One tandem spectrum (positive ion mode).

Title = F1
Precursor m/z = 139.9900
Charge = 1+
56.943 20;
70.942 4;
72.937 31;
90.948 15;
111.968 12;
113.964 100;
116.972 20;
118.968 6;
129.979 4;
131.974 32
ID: Reads as inorganic or metal-containing ion. Retention time: 7.9 min.

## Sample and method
Organism: Mus musculus
Acquired on: Q Exactive
Study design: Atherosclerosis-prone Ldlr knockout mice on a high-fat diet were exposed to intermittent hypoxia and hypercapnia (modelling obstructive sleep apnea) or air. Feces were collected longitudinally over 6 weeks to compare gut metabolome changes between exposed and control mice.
Sample: material: feces; method: RPLC positive mode Q Exactive; health: obstructive sleep apnea model; time: age 11.5 weeks; treatment: intermittent hypoxia and hypercapnia; medium: high-fat diet; genotype: Ldlr knockout
Study: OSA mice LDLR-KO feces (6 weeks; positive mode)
